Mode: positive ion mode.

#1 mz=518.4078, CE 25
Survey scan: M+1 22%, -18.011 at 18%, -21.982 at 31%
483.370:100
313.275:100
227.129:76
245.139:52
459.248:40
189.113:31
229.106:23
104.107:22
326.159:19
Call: Ion formula probably C28H56NO7+. This spectrum alone may not be enough to confirm it. It comes off at 4.8 min.

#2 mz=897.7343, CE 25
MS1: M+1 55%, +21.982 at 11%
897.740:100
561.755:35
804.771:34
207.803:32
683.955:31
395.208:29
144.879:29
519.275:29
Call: Ion formula C55H102KO6+; adduct and structure open. Another ion of the same compound would help confirm this. Much of the strong signal is not assigned to this ion. It comes off at 4.9 min.

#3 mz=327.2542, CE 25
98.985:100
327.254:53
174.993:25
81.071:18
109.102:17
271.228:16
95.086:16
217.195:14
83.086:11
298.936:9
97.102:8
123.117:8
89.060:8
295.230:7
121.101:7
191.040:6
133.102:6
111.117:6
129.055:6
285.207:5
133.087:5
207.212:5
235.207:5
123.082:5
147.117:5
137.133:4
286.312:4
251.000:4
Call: Ion formula C19H35O4+; adduct and structure open. This scan alone may not settle the call. The spectrum may be mixed. It comes off at 4.9 min.

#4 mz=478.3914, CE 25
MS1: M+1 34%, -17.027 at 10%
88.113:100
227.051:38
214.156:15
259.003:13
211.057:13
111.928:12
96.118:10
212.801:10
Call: Ion formula probably C29H52NO4+. It comes off at 4.9 min.

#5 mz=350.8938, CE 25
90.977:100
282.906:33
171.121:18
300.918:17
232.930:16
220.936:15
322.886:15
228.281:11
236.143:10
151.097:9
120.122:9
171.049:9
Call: Reads as inorganic or metal-containing ion. Confidence 0.80. It comes off at 4.9 min.

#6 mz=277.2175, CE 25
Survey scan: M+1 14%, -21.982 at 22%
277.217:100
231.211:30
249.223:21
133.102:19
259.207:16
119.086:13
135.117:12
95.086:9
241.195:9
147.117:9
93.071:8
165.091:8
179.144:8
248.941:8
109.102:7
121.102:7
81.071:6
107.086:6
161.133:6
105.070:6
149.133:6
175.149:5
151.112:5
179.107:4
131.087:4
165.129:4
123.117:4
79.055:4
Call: Precursor loses H2O to 259.207, CO to 249.223. Fragments with one fitting formula: 165.129 C11H17O+, 161.133 C12H17+, 135.117 C10H15+, 133.102 C10H13+, 131.087 C10H11+, 121.102 C9H13+, 119.086 C9H11+, 109.102 C8H13+, 107.086 C8H11+, 105.070 C8H9+, 95.086 C7H11+, 93.071 C7H9+, 81.071 C6H9+, 79.055 C6H7+. It comes off at 4.9 min.

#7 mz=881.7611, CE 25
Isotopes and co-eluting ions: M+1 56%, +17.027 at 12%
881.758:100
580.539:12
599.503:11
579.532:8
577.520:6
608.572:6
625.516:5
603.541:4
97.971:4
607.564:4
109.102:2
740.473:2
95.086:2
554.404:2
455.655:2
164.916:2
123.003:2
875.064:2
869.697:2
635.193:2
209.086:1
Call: Fragments with one fitting formula: 109.102 C8H13+, 95.086 C7H11+. It comes off at 5.0 min.

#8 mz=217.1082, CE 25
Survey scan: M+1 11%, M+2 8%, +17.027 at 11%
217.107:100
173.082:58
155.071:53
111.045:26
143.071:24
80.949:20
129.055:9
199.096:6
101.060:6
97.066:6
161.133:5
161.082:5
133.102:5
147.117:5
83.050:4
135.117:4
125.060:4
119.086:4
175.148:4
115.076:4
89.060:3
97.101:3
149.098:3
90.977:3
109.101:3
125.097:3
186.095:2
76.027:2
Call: Fragments with one fitting formula: 149.098 C10H13O+, 111.045 C6H7O2+, 101.060 C5H9O2+, 97.101 C7H13+, 97.066 C6H9O+, 89.060 C4H9O2+, 83.050 C5H7O+. It comes off at 5.0 min.

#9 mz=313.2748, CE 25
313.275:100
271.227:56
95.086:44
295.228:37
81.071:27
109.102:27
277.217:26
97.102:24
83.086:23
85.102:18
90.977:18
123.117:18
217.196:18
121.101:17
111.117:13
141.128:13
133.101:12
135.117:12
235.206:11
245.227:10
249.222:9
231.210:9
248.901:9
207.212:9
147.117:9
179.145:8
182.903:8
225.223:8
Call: Ion formula C19H37O3+; adduct and structure open. Possibly formed in the source. Confidence 0.99. The spectrum may be mixed. It comes off at 5.0 min.
Assigned peaks: 313.275 C19H37O3+ (precursor); 225.223 C15H29O+; 207.212 C15H27+; 147.117 C11H15+; 141.128 C9H17O+; 135.117 C10H15+; 123.117 C9H15+; 121.101 C9H13+; 111.117 C8H15+; 109.102 C8H13+; 97.102 C7H13+; 95.086 C7H11+; 85.102 C6H13+; 83.086 C6H11+; 81.071 C6H9+

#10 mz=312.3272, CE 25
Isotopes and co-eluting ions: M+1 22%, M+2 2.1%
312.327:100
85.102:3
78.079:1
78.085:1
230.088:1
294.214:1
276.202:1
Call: Ion formula probably C20H42NO+. It comes off at 5.0 min.

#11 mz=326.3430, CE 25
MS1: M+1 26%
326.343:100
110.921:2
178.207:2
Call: Ion formula probably C21H44NO+. This scan alone may not settle the call. It comes off at 5.0 min.

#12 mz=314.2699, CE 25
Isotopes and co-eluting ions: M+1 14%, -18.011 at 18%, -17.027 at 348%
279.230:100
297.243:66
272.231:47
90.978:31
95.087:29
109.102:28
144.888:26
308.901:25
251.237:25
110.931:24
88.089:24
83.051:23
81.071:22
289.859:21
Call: Precursor loses NH3 to 297.243. Fragments with one fitting formula: 109.102 C8H13+, 95.087 C7H11+, 81.071 C6H9+. It comes off at 5.0 min.

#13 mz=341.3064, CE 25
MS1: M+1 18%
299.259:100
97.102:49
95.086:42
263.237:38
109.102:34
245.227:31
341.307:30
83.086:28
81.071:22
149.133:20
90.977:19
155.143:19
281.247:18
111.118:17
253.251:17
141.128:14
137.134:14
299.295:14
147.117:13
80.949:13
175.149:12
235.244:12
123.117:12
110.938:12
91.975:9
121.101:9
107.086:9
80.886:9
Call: Ion formula probably C21H41O3+. This scan alone may not settle the call. Confidence 0.69. It comes off at 5.0 min.
Assigned peaks: 341.307 C21H41O3+ (precursor); 235.244 C17H31+; 175.149 C13H19+; 149.133 C11H17+; 147.117 C11H15+; 141.128 C9H17O+; 137.134 C10H17+; 123.117 C9H15+; 121.101 C9H13+; 111.118 C8H15+; 109.102 C8H13+; 107.086 C8H11+; 97.102 C7H13+; 95.086 C7H11+; 83.086 C6H11+; 81.071 C6H9+

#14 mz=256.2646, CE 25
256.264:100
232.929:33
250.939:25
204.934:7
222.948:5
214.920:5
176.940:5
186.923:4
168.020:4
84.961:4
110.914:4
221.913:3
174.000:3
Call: Reads as inorganic or metal-containing ion. Confidence 0.80. The spectrum may be mixed. It comes off at 5.0 min.

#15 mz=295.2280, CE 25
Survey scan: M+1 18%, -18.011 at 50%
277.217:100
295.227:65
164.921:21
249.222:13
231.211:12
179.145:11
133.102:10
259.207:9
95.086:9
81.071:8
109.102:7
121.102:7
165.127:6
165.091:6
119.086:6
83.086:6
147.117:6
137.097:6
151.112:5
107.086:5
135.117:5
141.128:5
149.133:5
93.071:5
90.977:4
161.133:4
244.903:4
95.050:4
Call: Ion formula C18H31O3+; adduct and structure open. It comes off at 5.0 min.

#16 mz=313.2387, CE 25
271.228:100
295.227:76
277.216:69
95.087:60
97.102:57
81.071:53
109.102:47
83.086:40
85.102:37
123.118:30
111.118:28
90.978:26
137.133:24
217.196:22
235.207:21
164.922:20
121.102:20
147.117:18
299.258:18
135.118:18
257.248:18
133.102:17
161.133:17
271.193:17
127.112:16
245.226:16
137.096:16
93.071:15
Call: Ion formula C18H33O4+; adduct and structure open. Confidence 0.99. The spectrum may be mixed. It comes off at 5.0 min.
Assigned peaks: 271.193 C15H27O4+; 235.207 C16H27O+; 217.196 C16H25+; 161.133 C12H17+; 147.117 C11H15+; 137.133 C10H17+; 137.096 C9H13O+; 135.118 C10H15+; 133.102 C10H13+; 127.112 C8H15O+; 123.118 C9H15+; 121.102 C9H13+; 111.118 C8H15+; 109.102 C8H13+; 97.102 C7H13+; 95.087 C7H11+; 93.071 C7H9+; 85.102 C6H13+; 83.086 C6H11+; 81.071 C6H9+

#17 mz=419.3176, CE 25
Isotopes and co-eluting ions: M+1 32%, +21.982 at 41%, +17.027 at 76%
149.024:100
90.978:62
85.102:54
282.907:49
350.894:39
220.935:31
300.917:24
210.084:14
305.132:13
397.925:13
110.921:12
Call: Likely formula C26H42O4 ([M+H]+, ion C26H43O4+). Much of the strong signal is not assigned to this ion. It comes off at 5.1 min.

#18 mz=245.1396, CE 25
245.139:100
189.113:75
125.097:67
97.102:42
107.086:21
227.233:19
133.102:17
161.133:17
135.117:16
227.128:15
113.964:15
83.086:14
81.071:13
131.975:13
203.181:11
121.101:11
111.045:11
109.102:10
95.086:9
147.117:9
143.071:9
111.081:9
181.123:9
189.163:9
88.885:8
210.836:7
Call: Fragments with one fitting formula: 143.071 C7H11O3+, 135.117 C10H15+, 111.081 C7H11O+, 109.102 C8H13+, 107.086 C8H11+, 97.102 C7H13+, 95.086 C7H11+, 83.086 C6H11+, 81.071 C6H9+. The spectrum may be mixed. It comes off at 5.1 min.

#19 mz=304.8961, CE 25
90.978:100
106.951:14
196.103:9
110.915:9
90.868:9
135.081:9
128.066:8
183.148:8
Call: Reads as inorganic or metal-containing ion. This scan alone may not settle the call. Confidence 0.78. It comes off at 5.1 min.

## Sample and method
Organism: Mus musculus
Instrument: Thermo Q Exactive Plus Orbitrap
Genotype: wild type
Material: liver
Method: positive mode, reversed phase C18
Treatment: normal diet
Time: 16 weeks
Sample: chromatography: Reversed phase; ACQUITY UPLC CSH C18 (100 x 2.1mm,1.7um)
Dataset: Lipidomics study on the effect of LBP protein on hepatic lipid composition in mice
